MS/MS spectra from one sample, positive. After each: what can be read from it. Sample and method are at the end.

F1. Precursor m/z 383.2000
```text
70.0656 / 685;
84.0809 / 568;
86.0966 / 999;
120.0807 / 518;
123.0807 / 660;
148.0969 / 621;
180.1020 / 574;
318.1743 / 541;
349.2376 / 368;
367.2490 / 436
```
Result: Low-mass fragments fit 148.0969 C6H14NO3+, 120.0807 C8H10N+, 86.0966 C5H12N+, 84.0809 C5H10N+, 70.0656 C4H8N+. Possible markers: 120.0807 (phenylalanine immonium), 86.0966 (leucine or isoleucine immonium), 84.0809 (lysine or pipecolate immonium). Tentative formulas, best first: C19H31N2O4S+ (86% of fragment height). RT = 2.3 min

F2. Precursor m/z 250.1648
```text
81.0702 / 726 [C6H9+];
87.0442 / 988 [C4H7O2+];
95.0855 / 652 [C7H11+];
107.0855 / 728 [C8H11+];
145.1012 / 637;
161.0965 / 627 [C11H13O+];
165.1390 / 905;
174.0946 / 734;
195.1380 / 999;
213.1484 / 699
```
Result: Ion formula probably C11H24NO5+. This ion alone may not settle the call. Estimated probability 0.65. RT = 2.3 min

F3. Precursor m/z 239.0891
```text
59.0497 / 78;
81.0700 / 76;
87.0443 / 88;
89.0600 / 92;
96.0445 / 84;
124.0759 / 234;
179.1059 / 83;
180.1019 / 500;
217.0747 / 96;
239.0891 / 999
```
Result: Ion formula probably C10H16NaO5+. RT = 2.3 min

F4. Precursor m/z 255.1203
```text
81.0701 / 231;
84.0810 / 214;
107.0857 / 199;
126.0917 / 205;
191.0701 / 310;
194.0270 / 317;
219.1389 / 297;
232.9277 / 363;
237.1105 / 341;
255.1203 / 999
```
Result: Neutral losses: H2O to 237.1105. Low-mass fragments fit 84.0810 C5H10N+, 81.0701 C6H9+. Possible markers: 84.0810 (lysine or pipecolate immonium). RT = 2.3 min

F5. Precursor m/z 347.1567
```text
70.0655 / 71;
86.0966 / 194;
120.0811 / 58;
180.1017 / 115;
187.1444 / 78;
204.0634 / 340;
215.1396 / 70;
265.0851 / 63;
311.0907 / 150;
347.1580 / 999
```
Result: Low-mass fragments fit 120.0811 C8H10N+, 86.0966 C5H12N+, 70.0655 C4H8N+. Possible markers: 120.0811 (phenylalanine immonium), 86.0966 (leucine or isoleucine immonium), 70.0655 (proline immonium). RT = 2.3 min

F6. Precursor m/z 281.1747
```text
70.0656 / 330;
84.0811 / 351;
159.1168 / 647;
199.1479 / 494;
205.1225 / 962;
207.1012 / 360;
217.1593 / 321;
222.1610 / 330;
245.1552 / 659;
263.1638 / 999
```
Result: Neutral losses: H2O to 263.1638, 2 H2O to 245.1552, CH2O2 + H2O to 217.1593. Low-mass fragments fit 159.1168 C12H15+, 84.0811 C5H10N+, 70.0656 C4H8N+. Possible markers: 84.0811 (lysine or pipecolate immonium), 70.0656 (proline immonium). RT = 2.3 min

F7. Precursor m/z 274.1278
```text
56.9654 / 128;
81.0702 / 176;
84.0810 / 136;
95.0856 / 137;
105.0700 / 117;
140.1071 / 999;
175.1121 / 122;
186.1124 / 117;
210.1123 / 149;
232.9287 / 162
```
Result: Neutral losses: CH2O2 + H2O to 210.1123. Tentative formulas, best first: C12H20NO6+ (73% of fragment height). Top candidate: [M+H]+ of C12H19NO6. Under C12H20NO6+: peaks explained: 210.1123 C11H16NO3+, 186.1124 C9H16NO3+, 140.1071 C8H14NO+, 105.0700 C8H9+, 95.0856 C7H11+, 84.0810 C5H10N+, 81.0702 C6H9+. RT = 2.4 min

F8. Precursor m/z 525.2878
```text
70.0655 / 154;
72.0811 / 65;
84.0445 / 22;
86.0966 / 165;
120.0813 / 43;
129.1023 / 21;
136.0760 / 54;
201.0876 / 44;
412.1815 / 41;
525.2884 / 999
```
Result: Low-mass fragments fit 120.0813 C8H10N+, 86.0966 C5H12N+, 84.0445 C4H6NO+, 72.0811 C4H10N+, 70.0655 C4H8N+. Possible markers: 120.0813 (phenylalanine immonium), 86.0966 (leucine or isoleucine immonium), 70.0655 (proline immonium). RT = 2.4 min

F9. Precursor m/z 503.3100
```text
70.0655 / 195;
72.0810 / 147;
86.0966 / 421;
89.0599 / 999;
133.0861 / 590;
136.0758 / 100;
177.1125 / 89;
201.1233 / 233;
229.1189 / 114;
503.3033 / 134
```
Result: Low-mass fragments fit 89.0599 C4H9O2+, 86.0966 C5H12N+, 72.0810 C4H10N+, 70.0655 C4H8N+. Possible markers: 89.0599 (polyethylene glycol unit), 86.0966 (leucine or isoleucine immonium), 70.0655 (proline immonium). RT = 2.4 min

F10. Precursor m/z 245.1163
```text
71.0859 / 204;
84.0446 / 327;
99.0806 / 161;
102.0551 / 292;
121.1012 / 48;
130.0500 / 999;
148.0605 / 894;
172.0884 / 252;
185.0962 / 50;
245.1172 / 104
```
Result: Ion formula probably C15H17O3+. A better scan would help confirm this. Much of the strong signal is not assigned to this ion. RT = 2.4 min

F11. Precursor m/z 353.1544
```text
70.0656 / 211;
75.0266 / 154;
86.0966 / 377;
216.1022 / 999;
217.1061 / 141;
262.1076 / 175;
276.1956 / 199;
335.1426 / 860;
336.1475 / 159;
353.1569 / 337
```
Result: Neutral losses: H2O to 335.1426. Low-mass fragments fit 86.0966 C5H12N+, 70.0656 C4H8N+. Possible markers: 86.0966 (leucine or isoleucine immonium), 70.0656 (proline immonium). Tentative formulas, best first: C17H25N2O4S+ (86% of fragment height). RT = 2.4 min

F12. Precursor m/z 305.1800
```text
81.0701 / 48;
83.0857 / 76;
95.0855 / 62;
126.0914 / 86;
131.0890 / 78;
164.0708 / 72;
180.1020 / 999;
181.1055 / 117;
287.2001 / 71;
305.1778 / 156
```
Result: Low-mass fragments fit 95.0855 C7H11+, 83.0857 C6H11+. Tentative formulas, best first: C12H25N4O5+ (86% of fragment height). RT = 2.4 min

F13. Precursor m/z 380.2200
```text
70.0655 / 160 [C4H8N+];
74.0603 / 166 [C3H8NO+];
86.0966 / 999 [C5H12N+];
120.0809 / 173 [C8H10N+];
142.1227 / 174 [C8H16NO+];
166.0864 / 209 [C9H12NO2+];
187.1442 / 410 [C9H19N2O2+];
215.1393 / 303 [C10H19N2O3+];
267.1338 / 195 [C13H19N2O4+];
327.1952 / 167 [C19H25N3O2+•]
```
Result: C19H30N3O5+; most likely C19H29N3O5 as [M+H]+. No structure assigned. A better scan would help confirm this. Estimated probability 0.80. RT = 2.4 min.
Candidates for C19H29N3O5 [M+H]+, with the chance of each: Ile-Thr-Phe, CCC(C)C(N)C(=O)NC(C(=O)NC(Cc1ccccc1)C(=O)O)C(C)O: 27% | Leu-Thr-Phe, CC(C)CC(N)C(=O)NC(C(=O)NC(Cc1ccccc1)C(=O)O)C(C)O: 6% | none of these: 67%

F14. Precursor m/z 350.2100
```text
86.0965 / 926 [C5H12N+];
95.0856 / 176 [C7H11+];
105.0700 / 144 [C8H9+];
120.0809 / 202 [C8H10N+];
157.1337 / 999 [C8H17N2O+];
159.1170 / 158 [C12H15+];
166.0864 / 171 [C9H12NO2+];
185.1288 / 300 [C9H17N2O2+];
255.2103 / 194;
331.2264 / 235
```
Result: Ion formula probably C18H28N3O4+. A better scan would help confirm this. Estimated probability 0.66. RT = 2.4 min

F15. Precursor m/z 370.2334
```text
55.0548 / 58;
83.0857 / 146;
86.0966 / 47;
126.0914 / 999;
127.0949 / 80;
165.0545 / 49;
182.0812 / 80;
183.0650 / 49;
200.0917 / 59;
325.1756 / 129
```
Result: Neutral losses: C2H7N to 325.1756. Low-mass fragments fit 83.0857 C6H11+, 55.0548 C4H7+. Tentative formulas, best first: C18H32N3O5+ (85% of fragment height). RT = 2.4 min

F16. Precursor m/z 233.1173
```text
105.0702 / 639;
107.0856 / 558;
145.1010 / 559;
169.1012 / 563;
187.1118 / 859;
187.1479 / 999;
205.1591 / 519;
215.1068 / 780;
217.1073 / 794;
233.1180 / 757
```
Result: Neutral losses: H2O to 215.1068, CH2O2 to 187.1118, CH2O2 + H2O to 169.1012. Low-mass fragments fit 169.1012 C13H13+, 145.1010 C11H13+, 107.0856 C8H11+, 105.0702 C8H9+. RT = 2.4 min

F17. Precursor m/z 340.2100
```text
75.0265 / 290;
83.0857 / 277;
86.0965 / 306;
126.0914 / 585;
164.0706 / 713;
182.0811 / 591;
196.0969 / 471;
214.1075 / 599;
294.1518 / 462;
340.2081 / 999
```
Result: Low-mass fragments fit 86.0965 C5H12N+, 83.0857 C6H11+. Possible markers: 86.0965 (leucine or isoleucine immonium). RT = 2.4 min

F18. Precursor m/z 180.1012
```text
56.9653 / 326;
97.9914 / 182;
105.0337 / 126 [C7H5O+];
107.0855 / 122 [C8H11+];
119.0855 / 194 [C9H11+];
120.0808 / 132 [C8H10N+];
121.1012 / 244 [C9H13+];
133.1013 / 134;
135.0806 / 135 [C9H11O+];
180.1019 / 999 [C10H14NO2+ (precursor)]
```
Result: C10H14NO2+; most likely C10H13NO2 as [M+H]+. No structure assigned. Estimated probability 0.72. RT = 2.4 min

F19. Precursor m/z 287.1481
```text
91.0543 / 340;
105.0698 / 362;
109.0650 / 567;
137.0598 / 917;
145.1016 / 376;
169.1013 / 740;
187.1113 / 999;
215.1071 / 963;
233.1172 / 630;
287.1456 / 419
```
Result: Neutral losses: 3 H2O to 233.1172. Low-mass fragments fit 169.1013 C13H13+, 145.1016 C11H13+, 105.0698 C8H9+, 91.0543 C7H7+. Possible markers: 91.0543 (benzyl or tropylium). RT = 2.4 min

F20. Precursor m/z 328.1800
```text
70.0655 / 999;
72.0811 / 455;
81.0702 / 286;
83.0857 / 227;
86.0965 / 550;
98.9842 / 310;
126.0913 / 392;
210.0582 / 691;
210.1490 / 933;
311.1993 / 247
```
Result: Low-mass fragments fit 86.0965 C5H12N+, 83.0857 C6H11+, 81.0702 C6H9+, 72.0811 C4H10N+, 70.0655 C4H8N+. Possible markers: 86.0965 (leucine or isoleucine immonium), 70.0655 (proline immonium). RT = 2.4 min

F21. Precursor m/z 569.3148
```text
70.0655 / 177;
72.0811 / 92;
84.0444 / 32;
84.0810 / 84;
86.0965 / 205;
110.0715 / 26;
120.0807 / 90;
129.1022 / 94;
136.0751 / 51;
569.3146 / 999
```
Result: Low-mass fragments fit 120.0807 C8H10N+, 86.0965 C5H12N+, 84.0810 C5H10N+, 84.0444 C4H6NO+, 72.0811 C4H10N+, 70.0655 C4H8N+. Possible markers: 120.0807 (phenylalanine immonium), 86.0965 (leucine or isoleucine immonium), 84.0810 (lysine or pipecolate immonium). RT = 2.5 min

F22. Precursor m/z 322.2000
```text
55.0548 / 86 [C4H7+];
101.0598 / 103 [C5H9O2+];
126.0912 / 101 [C7H12NO+];
180.1018 / 240 [C10H14NO2+];
198.1125 / 231 [C10H16NO3+];
204.1384 / 184 [C13H18NO+];
222.1489 / 159 [C13H20NO2+];
263.1362 / 179;
275.1394 / 58;
322.2014 / 999 [C18H28NO4+ (precursor)]
```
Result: Ion formula probably C18H28NO4+. Estimated probability 0.57. RT = 2.5 min

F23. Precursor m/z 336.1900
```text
81.0701 / 158 [C6H9+];
86.0966 / 406 [C5H12N+];
120.0808 / 999 [C8H10N+];
143.1180 / 423 [C7H15N2O+];
159.1170 / 175 [C12H15+];
166.0866 / 156 [C9H12NO2+];
177.1024 / 873 [C10H13N2O+];
201.1270 / 174 [C14H17O+];
205.0980 / 193 [C11H13N2O2+];
219.1369 / 164
```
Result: C17H26N3O4+; most likely C17H25N3O4 as [M+H]+. No structure assigned. A better scan would help confirm this. Estimated probability 0.83. RT = 2.5 min.
Candidates for C17H25N3O4 [M+H]+, with the chance of each: Gly-Leu-Phe, CC(C)CC(NC(=O)CN)C(=O)NC(Cc1ccccc1)C(=O)O: 24% | Gly-Ile-Phe, CCC(C)C(NC(=O)CN)C(=O)NC(Cc1ccccc1)C(=O)O: 3% | none of these: 73%

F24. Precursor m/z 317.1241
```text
159.0919 / 51 [C10H11N2+];
198.1025 / 59 [C12H12N3+];
214.0975 / 112 [C12H12N3O+];
228.1132 / 178 [C13H14N3O+];
268.0949 / 43;
274.1184 / 100 [C14H16N3O3+];
285.0979 / 115 [C14H13N4O3+];
299.1133 / 999 [C15H15N4O3+];
300.1164 / 194;
317.1239 / 92 [C15H17N4O4+ (precursor)]
```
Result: C15H17N4O4+; most likely C15H16N4O4 as [M+H]+. No structure assigned. Likely class: Pteridines and derivatives. Estimated probability 0.84. RT = 2.5 min

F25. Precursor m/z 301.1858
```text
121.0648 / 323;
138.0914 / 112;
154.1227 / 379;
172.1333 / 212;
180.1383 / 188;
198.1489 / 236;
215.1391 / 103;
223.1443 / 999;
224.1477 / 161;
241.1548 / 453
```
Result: Unknown. RT = 2.5 min

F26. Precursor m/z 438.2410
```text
70.0655 / 149 [C4H8N+];
72.0811 / 381 [C4H10N+];
86.0966 / 303 [C5H12N+];
120.0807 / 230 [C8H10N+];
147.0440 / 873 [C9H7O2+];
180.1018 / 171 [C10H14NO2+];
204.1021 / 999 [C12H14NO2+];
275.1738 / 213 [C16H23N2O2+];
292.2016 / 631 [C16H26N3O2+];
438.2381 / 493 [C25H32N3O4+ (precursor)]
```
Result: [M+H]+ of C25H31N3O4; a weak lead is Dicoumaroyl Spermidine, O=C(C=Cc1ccc(O)cc1)NCCCCNCCCNC(=O)C=Cc1ccc(O)cc1 or something close to it. Estimated probability 0.61. RT = 2.5 min.
Candidates for C25H31N3O4 [M+H]+, with the chance of each: Dicoumaroyl Spermidine, O=C(C=Cc1ccc(O)cc1)NCCCCNCCCNC(=O)C=Cc1ccc(O)cc1: 50% | O=C1CC(c2ccc(O)cc2)NCCCN(C(=O)C=Cc2ccc(O)cc2)CCCCN1: 9% | O=C1CC(c2ccc(O)cc2)NCCCCN(C(=O)C=Cc2ccc(O)cc2)CCCN1 (in silico): 3% | none of these: 38%

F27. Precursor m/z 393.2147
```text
70.0655 / 109 [C4H8N+];
72.0811 / 126 [C4H10N+];
86.0966 / 831 [C5H12N+];
120.0808 / 363 [C8H10N+];
155.1180 / 216 [C8H15N2O+];
166.0863 / 141 [C9H12NO2+];
183.1130 / 268 [C9H15N2O2+];
200.1393 / 999 [C9H18N3O2+];
201.1429 / 107;
228.1344 / 199 [C10H18N3O3+]
```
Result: [M+H]+ of C19H28N4O5; a weak lead is Asn-Ile-Phe, CCC(C)C(NC(=O)C(N)CC(N)=O)C(=O)NC(Cc1ccccc1)C(=O)O or something close to it. Likely class: Polypeptides. Estimated probability 0.52. RT = 2.5 min.
Candidates for C19H28N4O5 [M+H]+, with the chance of each: Asn-Ile-Phe, CCC(C)C(NC(=O)C(N)CC(N)=O)C(=O)NC(Cc1ccccc1)C(=O)O: 9% | Asn-Leu-Phe, CC(C)CC(NC(=O)C(N)CC(N)=O)C(=O)NC(Cc1ccccc1)C(=O)O: 8% | none of these: 83%

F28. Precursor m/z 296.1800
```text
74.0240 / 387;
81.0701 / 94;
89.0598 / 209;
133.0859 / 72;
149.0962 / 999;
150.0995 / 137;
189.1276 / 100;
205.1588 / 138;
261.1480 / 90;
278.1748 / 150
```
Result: Low-mass fragments fit 89.0598 C4H9O2+, 81.0701 C6H9+, 74.0240 C2H4NO2+. Possible markers: 89.0598 (polyethylene glycol unit). RT = 2.5 min

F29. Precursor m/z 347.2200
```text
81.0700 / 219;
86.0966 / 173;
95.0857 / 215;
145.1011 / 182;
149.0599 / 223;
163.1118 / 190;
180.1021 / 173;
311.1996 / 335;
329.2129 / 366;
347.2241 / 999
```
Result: Neutral losses: 2 H2O to 311.1996. Low-mass fragments fit 145.1011 C11H13+, 95.0857 C7H11+, 86.0966 C5H12N+, 81.0700 C6H9+. Possible markers: 86.0966 (leucine or isoleucine immonium). RT = 2.5 min

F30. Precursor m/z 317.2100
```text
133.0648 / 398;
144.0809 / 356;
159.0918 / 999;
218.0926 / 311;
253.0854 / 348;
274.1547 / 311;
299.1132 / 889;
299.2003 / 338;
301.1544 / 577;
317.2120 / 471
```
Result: Neutral losses: H2O to 299.2003. RT = 2.5 min

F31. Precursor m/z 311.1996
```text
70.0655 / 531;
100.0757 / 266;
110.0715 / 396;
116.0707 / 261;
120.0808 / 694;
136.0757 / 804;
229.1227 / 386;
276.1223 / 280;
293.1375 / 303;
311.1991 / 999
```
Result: Low-mass fragments fit 120.0808 C8H10N+, 70.0655 C4H8N+. Possible markers: 120.0808 (phenylalanine immonium), 70.0655 (proline immonium). RT = 2.5 min

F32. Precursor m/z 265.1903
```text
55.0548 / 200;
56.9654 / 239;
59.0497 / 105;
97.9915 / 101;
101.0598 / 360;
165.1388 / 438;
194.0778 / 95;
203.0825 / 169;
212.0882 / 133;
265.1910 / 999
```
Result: Low-mass fragments fit 165.1388 C10H17N2+, 59.0497 C3H7O+, 55.0548 C4H7+. RT = 2.5 min

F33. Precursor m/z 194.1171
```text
55.0548 / 161 [C4H7+];
93.0700 / 138 [C7H9+];
97.1012 / 255 [C7H13+];
98.0601 / 220 [C5H8NO+];
124.1121 / 247 [C8H14N+];
135.1169 / 132 [C10H15+];
138.1278 / 440 [C9H16N+];
152.1071 / 197 [C9H14NO+];
166.1228 / 501 [C10H16NO+];
194.1176 / 999 [C11H16NO2+ (precursor)]
```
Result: Ion formula probably C11H16NO2+. Estimated probability 0.74. RT = 2.5 min

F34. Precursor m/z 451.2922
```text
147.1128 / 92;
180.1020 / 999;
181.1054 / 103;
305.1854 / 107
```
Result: Tentative formulas, best first: C23H39N4O5+ (92% of fragment height). RT = 2.5 min

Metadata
Species: Rattus norvegicus
Mass spectrometer: Q Exactive
Sample: material: feces
Dataset: ONR RatStudy
Repository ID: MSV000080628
